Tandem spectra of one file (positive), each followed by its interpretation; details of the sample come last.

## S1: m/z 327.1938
295.2271	7
277.2166	14
215.0683	23	C6H16O6P+
139.1122	5	C9H15O+
121.1015	8	C9H13+
113.0966	10	C7H13O+
103.0759	100	C5H11O2+
98.9848	9	H4O4P+
95.0860	7	C7H11+
85.1019	12	C6H13+
ID: Ion formula probably C14H32O6P+. RT = 317 s

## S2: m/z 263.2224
245.1558	8
203.1071	14
175.0584	8
159.1173	6
157.1017	7
151.0967	43	C6H15O4+
133.1015	6	C10H13+
133.0862	16
121.1018	7	C9H13+
89.0604	100
ID: Tentatively 2-[2-(2-octoxyethoxy)ethoxy]ethanol, CCCCCCCCOCCOCCOCCO or a related isomer (C14H30O4, [M+H]+). RT = 314 s.
Chance of each structure for C14H30O4 [M+H]+: 2-[2-(2-octoxyethoxy)ethoxy]ethanol, CCCCCCCCOCCOCCOCCO: 0.20 | not listed: 0.80

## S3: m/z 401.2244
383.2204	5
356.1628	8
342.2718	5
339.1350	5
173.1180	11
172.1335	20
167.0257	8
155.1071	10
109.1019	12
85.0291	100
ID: Small ions: 109.1019 C8H13+, 85.0291 C4H5O2+. RT = 313 s

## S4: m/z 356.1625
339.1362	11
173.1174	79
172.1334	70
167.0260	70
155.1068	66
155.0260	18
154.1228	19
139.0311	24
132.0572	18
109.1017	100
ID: Tentative formulas, best first: C18H27ClNO4+ (score 0.10, explains 100%). Losses from the precursor: NH3 to 339.1362. Small ions: 109.1017 C8H13+. RT = 314 s

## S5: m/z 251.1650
251.1645	100	precursor
233.1538	4	C15H21O2+ (loss of H2O)
219.1379	2
195.1018	79	C11H15O3+ (loss of C4H8)
191.1063	5	C12H15O2+ (loss of C3H8O)
177.0911	4	C11H13O2+ (loss of C4H10O)
139.0391	17	C7H7O3+
95.0496	3
93.0704	2
83.0498	3
ID: Tentatively 3,5-Di-Tert-Butyl-4-Hydroxybenzoic Acid, CC(C)(C)c1cc(C(=O)O)cc(C(C)(C)C)c1O (C15H22O3, [M+H]+). RT = 324 s.
Chance of each structure for C15H22O3 [M+H]+: 3,5-Di-Tert-Butyl-4-Hydroxybenzoic Acid, CC(C)(C)c1cc(C(=O)O)cc(C(C)(C)C)c1O: 0.55 | not listed: 0.45

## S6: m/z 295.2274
277.2169	41	C18H29O2+ (loss of H2O)
233.1328	88
221.1174	100
175.1122	38
149.0964	44	C10H13O+
131.0859	88	C10H11+
107.0862	69	C8H11+
105.0705	37	C8H9+
91.0549	82	C7H7+
85.0291	69	C4H5O2+
ID: Composition C18H31O3+; not identified further. This scan alone may not settle the call. RT = 318 s

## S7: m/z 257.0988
257.0990	68	precursor
240.0969	100	C16H16S+•
239.1428	4
225.0735	15	C15H13S+ (loss of CH4O)
215.1426	4
211.1479	3
211.0574	2
197.1323	4
183.1014	4
105.0340	26	C7H5O+
ID: Ion C16H17OS+, likely [M+H]+ of C16H16OS; structure open. RT = 324 s.
Chance of each structure for C16H16OS [M+H]+: 3-ethyl-8-methyl-6H-benzo[c]thiochromene 5-oxide, CCc1ccc2c(c1)S(=O)Cc1cc(C)ccc1-2: 0.04 | 2,9,9-trimethylthioxanthene 10-oxide, Cc1ccc2c(c1)C(C)(C)c1ccccc1S2=O: 0.03 | CCc1ccc2c(c1)S(=O)c1cc(CC)ccc1-2 (in silico): 0.03 | not listed: 0.90

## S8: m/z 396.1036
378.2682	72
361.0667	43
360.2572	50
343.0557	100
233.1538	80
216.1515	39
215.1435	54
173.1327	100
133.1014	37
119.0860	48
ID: Tentative formulas, best first: C19H23ClNO4S+ (score 0.15, explains 84%). Losses from the precursor: H2O + NH3 to 361.0667. Small ions: 173.1327 C13H17+, 133.1014 C10H13+, 119.0860 C9H11+. RT = 323 s

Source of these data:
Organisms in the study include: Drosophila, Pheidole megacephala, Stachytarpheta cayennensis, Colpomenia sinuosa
Instrument: Q Exactive
Sample: extract: methanol (100%); method: C18 reverse phase, positive mode, Q Exactive; material: seawater dissolved organic matter; latitude and longitude as deposited: 21.64 N, 158.07 W
Data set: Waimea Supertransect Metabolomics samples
